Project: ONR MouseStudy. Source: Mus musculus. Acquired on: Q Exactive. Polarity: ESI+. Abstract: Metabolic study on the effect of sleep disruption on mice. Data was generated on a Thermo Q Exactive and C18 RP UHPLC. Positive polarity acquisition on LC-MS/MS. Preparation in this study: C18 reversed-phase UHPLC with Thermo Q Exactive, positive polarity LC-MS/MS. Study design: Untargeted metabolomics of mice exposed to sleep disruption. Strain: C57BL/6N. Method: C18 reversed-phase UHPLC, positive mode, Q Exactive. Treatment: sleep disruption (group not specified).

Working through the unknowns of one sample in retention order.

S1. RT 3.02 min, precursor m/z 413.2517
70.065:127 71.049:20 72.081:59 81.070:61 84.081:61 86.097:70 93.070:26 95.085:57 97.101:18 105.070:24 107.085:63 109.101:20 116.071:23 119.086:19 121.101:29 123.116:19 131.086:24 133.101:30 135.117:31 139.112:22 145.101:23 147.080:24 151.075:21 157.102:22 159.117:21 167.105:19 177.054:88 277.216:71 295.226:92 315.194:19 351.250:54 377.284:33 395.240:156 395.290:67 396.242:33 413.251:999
Small ions: 159.117 C12H15+, 157.102 C12H13+, 145.101 C11H13+, 135.117 C10H15+, 133.101 C10H13+, 131.086 C10H11+, 123.116 C9H15+, 119.086 C9H11+, 116.071 C5H10NO2+, 109.101 C8H13+, 107.085 C8H11+, 105.070 C8H9+, 97.101 C7H13+, 95.085 C7H11+, 93.070 C7H9+, 86.097 C5H12N+, 84.081 C5H10N+, 81.070 C6H9+, 72.081 C4H10N+, 70.065 C4H8N+. Often a marker: 86.097 (leucine or isoleucine immonium), 84.081 (lysine or pipecolate immonium), 70.065 (proline immonium); isomers are possible. No formula scored well. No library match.

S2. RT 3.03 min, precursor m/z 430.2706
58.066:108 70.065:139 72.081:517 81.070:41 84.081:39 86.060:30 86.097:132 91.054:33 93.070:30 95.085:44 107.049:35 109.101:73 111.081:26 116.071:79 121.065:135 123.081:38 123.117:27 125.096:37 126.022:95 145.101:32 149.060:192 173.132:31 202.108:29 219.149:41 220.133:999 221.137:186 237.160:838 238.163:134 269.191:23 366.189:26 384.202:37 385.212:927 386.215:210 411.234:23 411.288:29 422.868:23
Losses from the precursor: C2H7N to 385.212. Small ions: 116.071 C5H10NO2+, 109.101 C8H13+, 86.097 C5H12N+, 72.081 C4H10N+, 70.065 C4H8N+, 58.066 C3H8N+. Tentative formulas, best first: C24H36N3O4+ 0.09. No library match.

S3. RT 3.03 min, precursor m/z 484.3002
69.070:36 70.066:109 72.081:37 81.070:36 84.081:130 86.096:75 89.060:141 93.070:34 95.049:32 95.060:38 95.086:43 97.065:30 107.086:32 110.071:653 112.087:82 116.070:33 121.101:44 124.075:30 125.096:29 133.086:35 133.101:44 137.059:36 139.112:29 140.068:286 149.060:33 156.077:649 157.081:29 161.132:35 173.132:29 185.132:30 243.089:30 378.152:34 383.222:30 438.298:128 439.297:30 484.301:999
C24H42N3O7+; most likely C24H41N3O7 as [M+H]+. No structure assigned. This scan alone may not settle the call. Confidence 0.70.
Peak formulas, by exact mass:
m/z 69.070 C5H9+
m/z 70.066 C4H8N+
m/z 72.081 C4H10N+
m/z 81.070 C6H9+
m/z 84.081 C5H10N+
m/z 86.096 C5H12N+
m/z 93.070 C7H9+
m/z 95.049 C6H7O+
m/z 95.060 C5H7N2+
m/z 95.086 C7H11+
m/z 97.065 C6H9O+
m/z 107.086 C8H11+
m/z 110.071 C5H8N3+
m/z 112.087 C5H10N3+
m/z 116.070 C5H10NO2+
m/z 124.075 C7H10NO+
m/z 125.096 C8H13O+
m/z 133.101 C10H13+
m/z 137.059 C8H9O2+
m/z 139.112 C9H15O+
m/z 149.060 C9H9O2+
m/z 156.077 C6H10N3O2+
m/z 161.132 C12H17+
m/z 173.132 C13H17+
m/z 185.132 C14H17+
m/z 438.298 C23H40N3O5+ loss of CH2O2
m/z 484.301 C24H42N3O7+ (precursor)

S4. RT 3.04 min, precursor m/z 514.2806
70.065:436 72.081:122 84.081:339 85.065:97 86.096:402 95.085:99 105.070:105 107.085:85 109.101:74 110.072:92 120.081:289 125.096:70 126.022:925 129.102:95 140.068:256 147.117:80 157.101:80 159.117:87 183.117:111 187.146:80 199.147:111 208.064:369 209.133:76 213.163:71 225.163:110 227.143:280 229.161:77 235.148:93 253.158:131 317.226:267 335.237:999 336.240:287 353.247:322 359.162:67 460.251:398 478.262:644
[M+H]+ of C26H43NO7S; best candidate, uncertain: 7-oxo-taurodeoxycholate, CC(CCC(=O)NCCS(=O)(=O)O)C1CCC2C3C(=O)CC4CC(O)CCC4(C)C3CC(O)C12C. Confidence 0.51.
Peak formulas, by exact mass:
m/z 70.065 C4H8N+
m/z 72.081 C4H10N+
m/z 84.081 C5H10N+
m/z 85.065 C5H9O+
m/z 86.096 C5H12N+
m/z 95.085 C7H11+
m/z 105.070 C8H9+
m/z 107.085 C8H11+
m/z 109.101 C8H13+
m/z 120.081 C8H10N+
m/z 125.096 C8H13O+
m/z 126.022 C2H8NO3S+
m/z 147.117 C11H15+
m/z 157.101 C12H13+
m/z 159.117 C12H15+
m/z 183.117 C14H15+
m/z 199.147 C15H19+
m/z 208.064 C7H14NO4S+
m/z 209.133 C16H17+
m/z 213.163 C16H21+
m/z 225.163 C17H21+
m/z 227.143 C16H19O+
m/z 229.161 C13H25OS+
m/z 235.148 C18H19+
m/z 253.158 C18H21O+
m/z 317.226 C24H29+
m/z 335.237 C24H31O+
m/z 353.247 C24H33O2+
m/z 460.251 C26H38NO4S+ loss of 3 H2O
m/z 478.262 C26H40NO5S+ loss of 2 H2O
Candidates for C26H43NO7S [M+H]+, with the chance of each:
0.51 7-oxo-taurodeoxycholate, CC(CCC(=O)NCCS(=O)(=O)O)C1CCC2C3C(=O)CC4CC(O)CCC4(C)C3CC(O)C12C
0.49 not listed

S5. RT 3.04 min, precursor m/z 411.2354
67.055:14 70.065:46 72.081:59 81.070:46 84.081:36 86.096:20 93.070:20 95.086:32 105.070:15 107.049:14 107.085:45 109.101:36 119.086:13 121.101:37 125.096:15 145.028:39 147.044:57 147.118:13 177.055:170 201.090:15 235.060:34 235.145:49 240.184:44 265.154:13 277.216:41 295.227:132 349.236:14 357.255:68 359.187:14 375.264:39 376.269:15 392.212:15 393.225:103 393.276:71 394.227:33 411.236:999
Losses from the precursor: H2O to 393.225. Small ions: 147.118 C11H15+, 119.086 C9H11+, 109.101 C8H13+, 107.085 C8H11+, 105.070 C8H9+, 95.086 C7H11+, 93.070 C7H9+, 86.096 C5H12N+, 84.081 C5H10N+, 81.070 C6H9+, 72.081 C4H10N+, 70.065 C4H8N+, 67.055 C5H7+. Often a marker: 84.081 (lysine or pipecolate immonium), 70.065 (proline immonium); isomers are possible. No formula scored well. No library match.

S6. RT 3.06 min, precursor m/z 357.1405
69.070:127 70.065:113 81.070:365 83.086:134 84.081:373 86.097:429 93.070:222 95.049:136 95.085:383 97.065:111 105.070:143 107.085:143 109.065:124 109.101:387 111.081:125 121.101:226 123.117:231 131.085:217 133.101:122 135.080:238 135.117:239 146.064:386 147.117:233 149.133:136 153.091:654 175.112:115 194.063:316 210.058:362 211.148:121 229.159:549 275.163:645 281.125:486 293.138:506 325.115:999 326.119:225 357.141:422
Ion formula probably C17H22N2NaO5+. Another ion of the same compound would help confirm this. Confidence 0.70.
Peak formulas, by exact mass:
m/z 69.070 C5H9+
m/z 70.065 C4H8N+
m/z 81.070 C6H9+
m/z 83.086 C6H11+
m/z 84.081 C5H10N+
m/z 86.097 C5H12N+
m/z 93.070 C7H9+
m/z 95.049 C6H7O+
m/z 95.085 C7H11+
m/z 97.065 C6H9O+
m/z 105.070 C8H9+
m/z 107.085 C8H11+
m/z 109.065 C7H9O+
m/z 109.101 C8H13+
m/z 111.081 C7H11O+
m/z 123.117 C9H15+
m/z 131.085 C10H11+
m/z 133.101 C10H13+
m/z 135.080 C9H11O+
m/z 135.117 C10H15+
m/z 147.117 C11H15+
m/z 149.133 C11H17+
m/z 153.091 C9H13O2+
m/z 175.112 C12H15O+
m/z 211.148 C16H19+
m/z 229.159 C16H21O+
m/z 281.125 C15H18N2NaO2+ loss of C2H4O3
m/z 293.138 C16H21O5+ loss of CHN2Na
m/z 325.115 C16H18N2NaO4+ loss of CH4O
m/z 357.141 C17H22N2NaO5+ (precursor)

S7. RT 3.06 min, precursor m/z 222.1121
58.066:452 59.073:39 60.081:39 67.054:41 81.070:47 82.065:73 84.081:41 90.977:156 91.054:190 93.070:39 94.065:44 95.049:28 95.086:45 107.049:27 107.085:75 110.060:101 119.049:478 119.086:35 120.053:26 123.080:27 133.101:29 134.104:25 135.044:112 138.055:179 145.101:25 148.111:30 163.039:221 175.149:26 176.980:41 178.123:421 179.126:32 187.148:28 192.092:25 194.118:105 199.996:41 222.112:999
Ion formula probably C12H16NO3+. Confidence 0.74.
Peak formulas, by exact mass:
m/z 58.066 C3H8N+
m/z 60.081 C3H10N+
m/z 67.054 C5H7+
m/z 81.070 C6H9+
m/z 82.065 C5H8N+
m/z 84.081 C5H10N+
m/z 91.054 C7H7+
m/z 93.070 C7H9+
m/z 94.065 C6H8N+
m/z 95.049 C6H7O+
m/z 95.086 C7H11+
m/z 107.049 C7H7O+
m/z 107.085 C8H11+
m/z 110.060 C6H8NO+
m/z 119.049 C8H7O+
m/z 119.086 C9H11+
m/z 123.080 C8H11O+ loss of C4H5NO2
m/z 133.101 C10H13+ loss of C2H3NO3
m/z 135.044 C8H7O2+ loss of C4H9NO
m/z 138.055 C7H8NO2+ loss of C5H8O
m/z 145.101 C11H13+ loss of CH3NO3
m/z 148.111 C10H14N+ loss of C2H2O3
m/z 163.039 C9H7O3+ loss of C3H9N
m/z 178.123 C11H16NO+ loss of CO2
m/z 194.118 C11H16NO2+ loss of CO
m/z 222.112 C12H16NO3+ (precursor)

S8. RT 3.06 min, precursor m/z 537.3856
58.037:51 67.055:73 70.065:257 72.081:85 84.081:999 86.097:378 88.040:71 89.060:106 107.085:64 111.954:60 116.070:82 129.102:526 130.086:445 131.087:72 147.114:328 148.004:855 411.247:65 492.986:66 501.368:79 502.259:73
C30H53N2O6+; most likely C30H52N2O6 as [M+H]+. No structure assigned. Confidence 0.90.
Peak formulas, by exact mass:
m/z 67.055 C5H7+
m/z 70.065 C4H8N+
m/z 72.081 C4H10N+
m/z 84.081 C5H10N+
m/z 86.097 C5H12N+
m/z 88.040 C3H6NO2+
m/z 107.085 C8H11+
m/z 116.070 C5H10NO2+
m/z 129.102 C6H13N2O+
m/z 130.086 C6H12NO2+
m/z 147.114 C6H15N2O2+
m/z 411.247 C21H35N2O6+
m/z 501.368 C30H49N2O4+ loss of 2 H2O

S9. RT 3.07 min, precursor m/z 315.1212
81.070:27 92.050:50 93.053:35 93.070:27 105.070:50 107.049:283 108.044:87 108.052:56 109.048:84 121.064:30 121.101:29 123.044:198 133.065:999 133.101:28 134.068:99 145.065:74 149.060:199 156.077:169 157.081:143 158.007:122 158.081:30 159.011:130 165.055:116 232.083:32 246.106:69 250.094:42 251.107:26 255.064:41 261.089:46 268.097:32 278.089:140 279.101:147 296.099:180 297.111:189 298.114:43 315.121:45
C18H19O5+; most likely C18H18O5 as [M+H]+. No structure assigned. Confidence 0.80.
Peak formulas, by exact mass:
m/z 105.070 C8H9+
m/z 107.049 C7H7O+
m/z 123.044 C7H7O2+
m/z 133.065 C9H9O+
m/z 145.065 C10H9O+
m/z 149.060 C9H9O2+
m/z 165.055 C9H9O3+
m/z 255.064 C15H11O4+ loss of C3H8O
m/z 261.089 C18H13O2+ loss of 3 H2O
m/z 279.101 C18H15O3+ loss of 2 H2O
m/z 297.111 C18H17O4+ loss of H2O
m/z 315.121 C18H19O5+ (precursor)
Candidates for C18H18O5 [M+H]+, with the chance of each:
0.18 5-Hydroxyenterolactone, O=C1OCC(Cc2cccc(O)c2)C1Cc1cc(O)cc(O)c1
0.06 6-Hydroxyenterolactone, O=C1OCC(Cc2cccc(O)c2)C1Cc1cc(O)ccc1O
0.06 4'-Hydroxyenterolactone, O=C1OCC(Cc2ccc(O)c(O)c2)C1Cc1cccc(O)c1
0.04 2-Hydroxyenterolactone, O=C1OCC(Cc2cccc(O)c2)C1Cc1cccc(O)c1O
0.03 4-Hydroxyenterolactone, O=C1OCC(Cc2cccc(O)c2)C1Cc1ccc(O)c(O)c1
0.63 not listed

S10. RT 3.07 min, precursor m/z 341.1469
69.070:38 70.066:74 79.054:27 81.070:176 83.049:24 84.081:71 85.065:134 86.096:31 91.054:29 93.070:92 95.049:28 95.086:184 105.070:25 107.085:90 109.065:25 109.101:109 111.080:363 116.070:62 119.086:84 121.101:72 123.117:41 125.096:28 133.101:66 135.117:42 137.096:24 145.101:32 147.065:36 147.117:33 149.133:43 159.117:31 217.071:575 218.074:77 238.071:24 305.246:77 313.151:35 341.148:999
Ion formula probably C19H21N2O4+. Another ion of the same compound would help confirm this. Confidence 0.68.
Peak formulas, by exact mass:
m/z 69.070 C5H9+
m/z 70.066 C4H8N+
m/z 79.054 C6H7+
m/z 81.070 C6H9+
m/z 83.049 C5H7O+
m/z 84.081 C5H10N+
m/z 85.065 C5H9O+
m/z 86.096 C5H12N+
m/z 91.054 C7H7+
m/z 93.070 C7H9+
m/z 95.049 C6H7O+
m/z 95.086 C7H11+
m/z 105.070 C8H9+
m/z 107.085 C8H11+
m/z 109.065 C7H9O+
m/z 109.101 C8H13+
m/z 111.080 C7H11O+
m/z 116.070 C5H10NO2+
m/z 119.086 C9H11+
m/z 123.117 C9H15+
m/z 125.096 C8H13O+
m/z 133.101 C10H13+
m/z 135.117 C10H15+
m/z 137.096 C9H13O+
m/z 145.101 C11H13+
m/z 147.065 C6H11O4+
m/z 147.117 C11H15+
m/z 149.133 C11H17+
m/z 159.117 C12H15+
m/z 341.148 C19H21N2O4+ (precursor)

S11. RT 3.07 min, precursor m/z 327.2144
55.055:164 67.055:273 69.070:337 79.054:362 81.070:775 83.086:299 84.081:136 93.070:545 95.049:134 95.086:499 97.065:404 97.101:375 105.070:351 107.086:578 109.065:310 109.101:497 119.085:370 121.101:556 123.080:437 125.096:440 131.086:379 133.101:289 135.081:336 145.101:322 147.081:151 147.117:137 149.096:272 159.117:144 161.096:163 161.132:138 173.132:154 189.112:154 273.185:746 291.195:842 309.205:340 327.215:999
Losses from the precursor: H2O to 309.205, 2 H2O to 291.195. Small ions: 161.132 C12H17+, 159.117 C12H15+, 147.117 C11H15+, 145.101 C11H13+, 133.101 C10H13+, 131.086 C10H11+, 119.085 C9H11+, 109.101 C8H13+, 107.086 C8H11+, 105.070 C8H9+, 97.101 C7H13+, 95.086 C7H11+, 93.070 C7H9+, 84.081 C5H10N+, 83.086 C6H11+, 81.070 C6H9+, 79.054 C6H7+, 69.070 C5H9+, 67.055 C5H7+, 55.055 C4H7+. Often a marker: 84.081 (lysine or pipecolate immonium); isomers are possible. No formula scored well. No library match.

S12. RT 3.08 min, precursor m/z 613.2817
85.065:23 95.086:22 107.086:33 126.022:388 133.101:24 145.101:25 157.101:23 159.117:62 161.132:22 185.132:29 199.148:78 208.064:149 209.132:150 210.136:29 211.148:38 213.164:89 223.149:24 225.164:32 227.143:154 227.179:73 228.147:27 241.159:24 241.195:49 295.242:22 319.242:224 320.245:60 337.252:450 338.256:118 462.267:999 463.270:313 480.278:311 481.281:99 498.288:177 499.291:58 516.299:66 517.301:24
Tentatively 3-Sulfocholyltaurine, CC(CCC(=O)NCCS(=O)(=O)O)C1CCC2C3C(O)CC4CC(OS(=O)(=O)O)CCC4(C)C3CC(O)C12C or a related isomer (C26H45NO10S2, [M+NH4]+). Confidence 0.52.
Peak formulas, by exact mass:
m/z 126.022 C2H8NO3S+
m/z 159.117 C12H15+
m/z 199.148 C15H19+
m/z 208.064 C7H14NO4S+
m/z 213.164 C16H21+
m/z 227.143 C16H19O+
m/z 227.179 C17H23+
m/z 241.195 C18H25+
m/z 462.267 C22H40NO9+
m/z 480.278 C22H42NO10+
m/z 516.299 C26H46NO7S+ loss of H3NO3S
Candidates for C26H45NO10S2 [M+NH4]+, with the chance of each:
0.28 3-Sulfocholyltaurine, CC(CCC(=O)NCCS(=O)(=O)O)C1CCC2C3C(O)CC4CC(OS(=O)(=O)O)CCC4(C)C3CC(O)C12C
0.14 CC(CCC(=O)NCCS(=O)(=O)O)C1CCC2C3C(OS(=O)(=O)O)CC4CC(O)CCC4(C)C3CC(O)C12C
0.03 CC(CCC(=O)NCCS(=O)(=O)O)C1CCC2C3C(O)CC4CC(O)CCC4(C)C3CC(OS(=O)(=O)O)C12C (in silico)
0.55 not listed

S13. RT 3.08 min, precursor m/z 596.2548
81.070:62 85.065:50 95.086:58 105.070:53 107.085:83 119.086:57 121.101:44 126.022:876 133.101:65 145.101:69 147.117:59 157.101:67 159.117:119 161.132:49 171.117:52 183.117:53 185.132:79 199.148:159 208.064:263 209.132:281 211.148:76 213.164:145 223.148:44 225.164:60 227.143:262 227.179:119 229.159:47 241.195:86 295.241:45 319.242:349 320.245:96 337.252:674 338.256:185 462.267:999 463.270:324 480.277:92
Tentatively 3-Sulfocholyltaurine, CC(CCC(=O)NCCS(=O)(=O)O)C1CCC2C3C(O)CC4CC(OS(=O)(=O)O)CCC4(C)C3CC(O)C12C or a related isomer (C26H45NO10S2, [M+H]+). Class: Steroids and steroid derivatives. Confidence 0.52.
Peak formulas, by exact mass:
m/z 81.070 C6H9+
m/z 85.065 C5H9O+
m/z 95.086 C7H11+
m/z 105.070 C8H9+
m/z 107.085 C8H11+
m/z 119.086 C9H11+
m/z 126.022 C2H8NO3S+
m/z 133.101 C10H13+
m/z 145.101 C11H13+
m/z 147.117 C11H15+
m/z 157.101 C12H13+
m/z 159.117 C12H15+
m/z 161.132 C12H17+
m/z 171.117 C13H15+
m/z 183.117 C14H15+
m/z 185.132 C14H17+
m/z 199.148 C15H19+
m/z 208.064 C7H14NO4S+
m/z 209.132 C16H17+
m/z 211.148 C16H19+
m/z 213.164 C16H21+
m/z 223.148 C17H19+
m/z 225.164 C17H21+
m/z 227.143 C16H19O+
m/z 227.179 C17H23+
m/z 229.159 C16H21O+
m/z 241.195 C18H25+
m/z 295.241 C22H31+
m/z 319.242 C24H31+
m/z 337.252 C24H33O+
m/z 462.267 C22H40NO9+
Candidates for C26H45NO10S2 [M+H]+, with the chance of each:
0.40 3-Sulfocholyltaurine, CC(CCC(=O)NCCS(=O)(=O)O)C1CCC2C3C(O)CC4CC(OS(=O)(=O)O)CCC4(C)C3CC(O)C12C
0.13 CC(CCC(=O)NCCS(=O)(=O)O)C1CCC2C3C(OS(=O)(=O)O)CC4CC(O)CCC4(C)C3CC(O)C12C
0.06 CC(CCC(=O)NCCS(=O)(=O)O)C1CCC2C3C(OS(=O)(=O)O)C(O)C4CC(O)CCC4(C)C3CCC12C
0.41 not listed

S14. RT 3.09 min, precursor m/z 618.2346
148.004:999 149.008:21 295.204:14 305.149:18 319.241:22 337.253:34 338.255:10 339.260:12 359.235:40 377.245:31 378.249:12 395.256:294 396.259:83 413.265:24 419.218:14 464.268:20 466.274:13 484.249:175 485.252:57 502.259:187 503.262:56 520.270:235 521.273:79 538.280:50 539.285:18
Tentatively 3-Sulfocholyltaurine, CC(CCC(=O)NCCS(=O)(=O)O)C1CCC2C3C(O)CC4CC(OS(=O)(=O)O)CCC4(C)C3CC(O)C12C or a related isomer (C26H45NO10S2, [M+Na]+). Confidence 0.52.
Peak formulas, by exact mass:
m/z 520.270 C26H43NNaO6S+ loss of H2O4S
m/z 538.280 C26H45NNaO7S+ loss of SO3
Candidates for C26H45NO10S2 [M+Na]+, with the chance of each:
0.14 3-Sulfocholyltaurine, CC(CCC(=O)NCCS(=O)(=O)O)C1CCC2C3C(O)CC4CC(OS(=O)(=O)O)CCC4(C)C3CC(O)C12C
0.09 CC(CCC(=O)NCCS(=O)(=O)O)C1CCC2C3C(OS(=O)(=O)O)CC4CC(O)CCC4(C)C3CC(O)C12C
0.07 CC(CCC(=O)NCCS(=O)(=O)O)C1CCC2C3C(OS(=O)(=O)O)C(O)C4CC(O)CCC4(C)C3CCC12C
0.70 not listed

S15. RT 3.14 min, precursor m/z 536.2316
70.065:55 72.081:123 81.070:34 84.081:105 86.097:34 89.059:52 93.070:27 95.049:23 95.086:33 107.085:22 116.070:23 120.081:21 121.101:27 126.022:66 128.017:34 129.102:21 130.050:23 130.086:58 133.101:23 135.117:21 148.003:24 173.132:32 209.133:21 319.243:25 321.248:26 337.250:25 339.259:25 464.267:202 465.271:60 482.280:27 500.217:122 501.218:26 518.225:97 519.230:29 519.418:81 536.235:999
Small ions: 173.132 C13H17+, 135.117 C10H15+, 133.101 C10H13+, 130.050 C5H8NO3+, 120.081 C8H10N+, 116.070 C5H10NO2+, 107.085 C8H11+, 95.086 C7H11+, 93.070 C7H9+, 89.059 C4H9O2+, 86.097 C5H12N+, 84.081 C5H10N+, 81.070 C6H9+, 72.081 C4H10N+, 70.065 C4H8N+. Often a marker: 89.059 (polyethylene glycol unit), 86.097 (leucine or isoleucine immonium), 84.081 (lysine or pipecolate immonium); isomers are possible. No formula scored well. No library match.

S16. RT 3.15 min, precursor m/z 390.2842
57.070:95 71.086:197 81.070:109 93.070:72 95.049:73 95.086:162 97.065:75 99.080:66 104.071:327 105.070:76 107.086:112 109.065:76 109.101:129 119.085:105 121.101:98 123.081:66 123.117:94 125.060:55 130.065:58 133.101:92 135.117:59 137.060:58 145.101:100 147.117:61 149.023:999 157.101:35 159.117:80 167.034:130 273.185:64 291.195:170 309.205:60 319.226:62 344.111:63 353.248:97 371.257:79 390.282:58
Ion formula probably C20H40NO6+. This scan alone may not settle the call. Confidence 0.69.
Peak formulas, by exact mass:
m/z 57.070 C4H9+
m/z 71.086 C5H11+
m/z 81.070 C6H9+
m/z 93.070 C7H9+
m/z 95.049 C6H7O+
m/z 95.086 C7H11+
m/z 97.065 C6H9O+
m/z 99.080 C6H11O+
m/z 105.070 C8H9+
m/z 107.086 C8H11+
m/z 109.065 C7H9O+
m/z 109.101 C8H13+
m/z 119.085 C9H11+
m/z 123.081 C8H11O+
m/z 123.117 C9H15+
m/z 125.060 C7H9O2+
m/z 133.101 C10H13+
m/z 135.117 C10H15+
m/z 137.060 C8H9O2+
m/z 145.101 C11H13+
m/z 147.117 C11H15+
m/z 149.023 C8H5O3+
m/z 159.117 C12H15+
m/z 167.034 C8H7O4+
m/z 273.185 C18H25O2+
m/z 291.195 C18H27O3+ loss of C2H13NO3
m/z 309.205 C18H29O4+ loss of C2H11NO2
m/z 319.226 C20H31O3+ loss of H9NO3
m/z 390.282 C20H40NO6+ (precursor)
